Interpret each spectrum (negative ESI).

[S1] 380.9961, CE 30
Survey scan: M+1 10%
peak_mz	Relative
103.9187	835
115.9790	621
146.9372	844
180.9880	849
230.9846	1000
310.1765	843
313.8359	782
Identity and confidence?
Likely inorganic or metal-containing ion. Estimated probability 0.65. Retention time: 57.5 min.

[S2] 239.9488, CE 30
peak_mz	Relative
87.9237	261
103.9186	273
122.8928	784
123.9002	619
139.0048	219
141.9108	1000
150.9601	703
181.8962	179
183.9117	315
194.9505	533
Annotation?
Likely inorganic or metal-containing ion. Estimated probability 0.80. Retention time: 57.2 min.

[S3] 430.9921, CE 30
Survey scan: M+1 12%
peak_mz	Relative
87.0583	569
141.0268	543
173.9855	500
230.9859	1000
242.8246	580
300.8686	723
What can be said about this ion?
Likely inorganic or metal-containing ion. Estimated probability 0.65. Retention time: 59.0 min.

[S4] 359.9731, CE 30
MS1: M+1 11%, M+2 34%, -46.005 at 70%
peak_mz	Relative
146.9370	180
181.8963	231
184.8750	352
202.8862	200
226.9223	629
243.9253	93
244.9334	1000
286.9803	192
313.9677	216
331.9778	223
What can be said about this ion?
Likely inorganic or metal-containing ion. Estimated probability 0.80. Retention time: 59.3 min.

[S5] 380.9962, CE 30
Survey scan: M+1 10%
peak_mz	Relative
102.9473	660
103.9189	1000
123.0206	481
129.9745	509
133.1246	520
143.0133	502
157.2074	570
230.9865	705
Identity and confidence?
Likely inorganic or metal-containing ion. This scan alone may not settle the call. Estimated probability 0.78. Retention time: 59.3 min.

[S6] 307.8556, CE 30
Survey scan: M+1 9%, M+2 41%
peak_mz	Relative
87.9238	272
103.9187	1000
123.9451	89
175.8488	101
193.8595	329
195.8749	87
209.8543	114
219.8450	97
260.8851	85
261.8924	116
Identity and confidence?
Likely inorganic or metal-containing ion. Estimated probability 0.80. Retention time: 59.5 min.

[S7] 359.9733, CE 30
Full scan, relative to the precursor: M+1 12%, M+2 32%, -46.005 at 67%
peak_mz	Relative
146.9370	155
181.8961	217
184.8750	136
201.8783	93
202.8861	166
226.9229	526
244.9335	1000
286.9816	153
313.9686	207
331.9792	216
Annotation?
Likely inorganic or metal-containing ion. Estimated probability 0.80. Retention time: 58.2 min.

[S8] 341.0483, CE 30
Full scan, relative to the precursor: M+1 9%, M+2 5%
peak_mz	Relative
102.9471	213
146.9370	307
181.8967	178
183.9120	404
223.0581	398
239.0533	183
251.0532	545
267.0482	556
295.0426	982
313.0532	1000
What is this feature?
Mass differences fit CO to 313.0532, CH2O2 to 295.0426, C2H2O3 to 267.0482. Candidate ion formulas, none certain: C9H13N2O12- (score 0.30, explains 53%). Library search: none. Retention time: 59.3 min.

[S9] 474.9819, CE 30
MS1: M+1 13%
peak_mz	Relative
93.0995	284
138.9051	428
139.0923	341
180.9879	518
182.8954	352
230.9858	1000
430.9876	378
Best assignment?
Likely inorganic or metal-containing ion. Estimated probability 0.80. Retention time: 58.8 min.

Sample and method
Species named by the depositors: Reticulitermes speratus
Instrument: Q Exactive
Run details: tissue: Primary king midgut content; organism: Reticulitermes speratus; sex: male; isolate: PKMC_MT548
